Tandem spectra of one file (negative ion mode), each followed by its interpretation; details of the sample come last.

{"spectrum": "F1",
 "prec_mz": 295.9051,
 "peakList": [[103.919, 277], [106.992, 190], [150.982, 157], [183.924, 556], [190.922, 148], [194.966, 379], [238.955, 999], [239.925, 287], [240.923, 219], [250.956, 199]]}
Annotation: Reads as inorganic or metal-containing ion. Confidence 0.80. Retention time: 163 s. CE 30.

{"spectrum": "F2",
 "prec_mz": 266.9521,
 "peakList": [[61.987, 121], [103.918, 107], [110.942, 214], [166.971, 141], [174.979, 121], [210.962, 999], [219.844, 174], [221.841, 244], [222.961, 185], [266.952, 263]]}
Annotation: Reads as inorganic or metal-containing ion. Confidence 0.80. Retention time: 165 s. CE 30.

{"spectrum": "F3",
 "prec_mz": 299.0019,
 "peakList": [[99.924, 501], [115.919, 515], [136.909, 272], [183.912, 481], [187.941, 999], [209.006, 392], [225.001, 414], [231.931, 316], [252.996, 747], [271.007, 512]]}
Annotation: Precursor loses CO to 271.007, CH2O2 to 252.996, C2H2O3 to 225.001. Formula: undetermined. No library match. Retention time: 171 s. CE 30.

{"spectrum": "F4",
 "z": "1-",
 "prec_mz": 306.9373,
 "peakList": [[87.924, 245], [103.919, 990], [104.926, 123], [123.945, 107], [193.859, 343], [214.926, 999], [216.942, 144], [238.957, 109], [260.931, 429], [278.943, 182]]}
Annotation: Reads as inorganic or metal-containing ion. Confidence 0.80. Retention time: 172 s. CE 30.

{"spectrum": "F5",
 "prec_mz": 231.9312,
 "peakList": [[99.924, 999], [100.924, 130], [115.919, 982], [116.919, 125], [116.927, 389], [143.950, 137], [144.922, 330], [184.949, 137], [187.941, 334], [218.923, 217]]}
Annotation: Reads as inorganic or metal-containing ion. Confidence 0.80. Retention time: 257 s. CE 30.

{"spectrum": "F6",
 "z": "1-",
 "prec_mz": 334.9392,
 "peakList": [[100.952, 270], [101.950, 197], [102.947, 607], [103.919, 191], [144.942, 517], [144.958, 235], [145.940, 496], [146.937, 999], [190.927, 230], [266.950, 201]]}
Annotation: Reads as inorganic or metal-containing ion. Confidence 0.80. Retention time: 271 s. CE 30.

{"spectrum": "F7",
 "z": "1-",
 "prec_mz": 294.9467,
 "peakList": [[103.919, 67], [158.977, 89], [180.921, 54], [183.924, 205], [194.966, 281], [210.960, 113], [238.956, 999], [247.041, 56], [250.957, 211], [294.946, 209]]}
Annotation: Reads as inorganic or metal-containing ion. Confidence 0.80. Retention time: 282 s. CE 30.

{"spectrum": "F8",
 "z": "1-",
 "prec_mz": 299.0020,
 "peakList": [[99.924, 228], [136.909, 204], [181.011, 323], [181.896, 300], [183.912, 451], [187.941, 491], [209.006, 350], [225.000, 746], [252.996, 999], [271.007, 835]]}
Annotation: Precursor loses CO to 271.007, CH2O2 to 252.996. Formula: undetermined. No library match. Retention time: 287 s. CE 30.

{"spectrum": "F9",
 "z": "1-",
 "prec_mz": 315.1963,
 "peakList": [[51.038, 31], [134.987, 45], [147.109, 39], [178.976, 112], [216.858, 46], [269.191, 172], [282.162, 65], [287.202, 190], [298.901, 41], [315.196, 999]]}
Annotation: Ion formula C20H27O3-; adduct and structure open. Retention time: 324 s. CE 30.

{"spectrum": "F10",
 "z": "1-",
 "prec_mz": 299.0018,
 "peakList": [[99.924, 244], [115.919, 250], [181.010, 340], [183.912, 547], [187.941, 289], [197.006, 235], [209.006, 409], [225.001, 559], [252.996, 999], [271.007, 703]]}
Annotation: Precursor loses CO to 271.007, CH2O2 to 252.996, C2H2O3 to 225.001. Formula: undetermined. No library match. Retention time: 324 s. CE 30.

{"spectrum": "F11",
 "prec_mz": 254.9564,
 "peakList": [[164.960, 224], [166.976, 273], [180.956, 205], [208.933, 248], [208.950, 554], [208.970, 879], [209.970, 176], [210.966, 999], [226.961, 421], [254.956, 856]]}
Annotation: Reads as inorganic or metal-containing ion. Confidence 0.80. Retention time: 346 s. CE 30.

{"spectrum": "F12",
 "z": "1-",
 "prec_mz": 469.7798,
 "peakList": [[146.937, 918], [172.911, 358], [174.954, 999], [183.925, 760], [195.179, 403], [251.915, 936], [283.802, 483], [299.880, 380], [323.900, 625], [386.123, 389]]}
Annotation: Reads as inorganic or metal-containing ion. Confidence 0.65. Retention time: 346 s. CE 30.

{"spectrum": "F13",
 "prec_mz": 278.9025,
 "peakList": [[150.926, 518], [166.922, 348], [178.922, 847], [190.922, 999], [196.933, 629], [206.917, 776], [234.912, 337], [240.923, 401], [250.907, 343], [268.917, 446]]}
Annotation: Reads as inorganic or metal-containing ion. Confidence 0.80. Retention time: 371 s. CE 30.

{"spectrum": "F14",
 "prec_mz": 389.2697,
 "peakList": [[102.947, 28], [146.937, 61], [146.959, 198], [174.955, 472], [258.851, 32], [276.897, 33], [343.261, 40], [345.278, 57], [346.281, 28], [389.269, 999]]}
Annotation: C24H37O4-; most likely C24H38O4 as [M-H]-. No structure assigned. Retention time: 377 s. CE 30.

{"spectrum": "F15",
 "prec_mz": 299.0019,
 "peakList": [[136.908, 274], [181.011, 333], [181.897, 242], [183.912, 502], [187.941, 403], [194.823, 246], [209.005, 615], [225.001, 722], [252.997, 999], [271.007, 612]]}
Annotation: Precursor loses CO to 271.007, CH2O2 to 252.997. Formula: undetermined. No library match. The spectrum may be mixed. Retention time: 425 s. CE 30.

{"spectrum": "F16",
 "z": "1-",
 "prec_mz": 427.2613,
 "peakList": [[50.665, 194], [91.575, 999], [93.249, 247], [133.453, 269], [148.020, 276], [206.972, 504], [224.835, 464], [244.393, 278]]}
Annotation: Ion formula C24H40ClO4-; adduct and structure open. Another ion of the same compound would help confirm this. Some main peaks are unassigned, so the spectrum may be mixed. Retention time: 455 s. CE 30.

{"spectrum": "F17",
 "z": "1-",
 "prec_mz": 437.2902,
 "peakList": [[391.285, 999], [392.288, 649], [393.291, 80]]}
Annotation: Ion formula C25H41O6-; adduct and structure open. Retention time: 457 s. CE 30.

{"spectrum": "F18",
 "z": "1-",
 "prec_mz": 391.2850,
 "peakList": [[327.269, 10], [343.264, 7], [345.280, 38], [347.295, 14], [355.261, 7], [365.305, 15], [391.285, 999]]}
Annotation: Ion formula C24H39O4-; adduct and structure open. Retention time: 457 s. CE 30.

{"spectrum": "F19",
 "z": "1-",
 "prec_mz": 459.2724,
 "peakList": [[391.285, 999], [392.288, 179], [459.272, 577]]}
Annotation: [M-H+HCOONa]- of C24H40O4; probably Deoxycholic acid, CC(CCC(=O)O)C1CCC2C3CCC4CC(O)CCC4(C)C3CC(O)C12C or a near isomer. Likely class: Steroids and steroid derivatives. Another ion of the same compound would help confirm this. Confidence 0.71. Retention time: 459 s. CE 30.

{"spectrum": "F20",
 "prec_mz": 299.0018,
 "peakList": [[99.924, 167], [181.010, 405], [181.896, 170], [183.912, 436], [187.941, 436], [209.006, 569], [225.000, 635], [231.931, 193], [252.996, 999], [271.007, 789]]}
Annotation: Precursor loses CO to 271.007, CH2O2 to 252.996. Formula: undetermined. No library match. Retention time: 480 s. CE 30.

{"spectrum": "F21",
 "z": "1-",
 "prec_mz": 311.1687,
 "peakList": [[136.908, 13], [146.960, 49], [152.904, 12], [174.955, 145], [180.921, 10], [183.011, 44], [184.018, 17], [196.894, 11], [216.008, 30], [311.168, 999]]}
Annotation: C17H27O3S-; most likely C17H28O3S as [M-H]-. No structure assigned. Retention time: 511 s. CE 30.

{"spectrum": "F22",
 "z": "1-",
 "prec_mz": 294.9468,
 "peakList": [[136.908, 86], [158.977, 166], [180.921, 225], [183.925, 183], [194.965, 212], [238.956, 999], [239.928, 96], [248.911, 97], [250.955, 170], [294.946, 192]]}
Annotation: Reads as inorganic or metal-containing ion. Confidence 0.80. Retention time: 558 s. CE 30.

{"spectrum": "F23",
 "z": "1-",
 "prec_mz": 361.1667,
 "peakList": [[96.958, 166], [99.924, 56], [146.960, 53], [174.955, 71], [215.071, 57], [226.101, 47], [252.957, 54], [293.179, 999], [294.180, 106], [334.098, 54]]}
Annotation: C15H30NaO6S-; most likely C14H30O4S as [M-H+HCOONa]-. No structure assigned. Likely class: Organic sulfuric acids and derivatives. Another ion of the same compound would help confirm this. Confidence 0.70. Retention time: 602 s. CE 30.
Peak formulas, by exact mass: m/z 293.179 C14H29O4S- (loss of CHNaO2)

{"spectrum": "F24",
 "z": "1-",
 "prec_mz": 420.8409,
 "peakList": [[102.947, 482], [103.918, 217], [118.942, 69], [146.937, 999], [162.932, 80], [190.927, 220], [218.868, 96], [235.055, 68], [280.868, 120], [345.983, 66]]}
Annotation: Reads as inorganic or metal-containing ion. Confidence 0.80. Retention time: 636 s. CE 30.

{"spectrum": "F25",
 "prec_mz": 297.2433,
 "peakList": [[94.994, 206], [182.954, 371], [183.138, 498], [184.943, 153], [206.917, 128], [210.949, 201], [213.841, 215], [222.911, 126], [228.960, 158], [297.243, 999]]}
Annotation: Best ion formula, uncertain: C18H33O3-. Some main peaks are unassigned, so the spectrum may be mixed. Retention time: 643 s. CE 30.

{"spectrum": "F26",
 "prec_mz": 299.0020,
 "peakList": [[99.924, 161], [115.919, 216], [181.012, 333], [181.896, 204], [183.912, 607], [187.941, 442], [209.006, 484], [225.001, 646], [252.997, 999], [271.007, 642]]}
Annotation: Precursor loses CO to 271.007, CH2O2 to 252.997, C2H2O3 to 225.001. Formula: undetermined. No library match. Retention time: 647 s. CE 30.

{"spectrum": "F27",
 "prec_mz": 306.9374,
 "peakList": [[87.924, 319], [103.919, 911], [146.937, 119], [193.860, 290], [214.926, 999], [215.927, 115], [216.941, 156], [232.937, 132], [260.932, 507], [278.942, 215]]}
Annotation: Reads as inorganic or metal-containing ion. Confidence 0.80. Retention time: 723 s. CE 30.

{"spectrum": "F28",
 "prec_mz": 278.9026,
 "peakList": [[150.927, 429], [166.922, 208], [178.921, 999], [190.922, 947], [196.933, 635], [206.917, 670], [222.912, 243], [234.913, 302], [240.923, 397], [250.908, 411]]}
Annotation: Reads as inorganic or metal-containing ion. Confidence 0.80. Retention time: 726 s. CE 30.

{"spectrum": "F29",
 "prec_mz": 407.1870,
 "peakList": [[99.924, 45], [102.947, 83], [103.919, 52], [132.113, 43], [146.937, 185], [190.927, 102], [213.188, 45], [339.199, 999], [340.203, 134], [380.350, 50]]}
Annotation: Tentative formulas, best first: C22H28FO6- 0.10. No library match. Retention time: 726 s. CE 30.

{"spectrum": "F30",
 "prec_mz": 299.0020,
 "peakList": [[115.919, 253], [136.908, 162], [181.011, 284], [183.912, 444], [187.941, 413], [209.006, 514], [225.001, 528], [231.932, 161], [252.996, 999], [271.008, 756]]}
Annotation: Precursor loses CO to 271.008, CH2O2 to 252.996. Formula: undetermined. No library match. Retention time: 863 s. CE 30.

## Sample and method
Study organism: Reticulitermes speratus
Mass spectrometer: Q Exactive
Sample: tissue: Primary king midgut content; isolate: PKMC_MT548; organism: Reticulitermes speratus; sex: male
Accession: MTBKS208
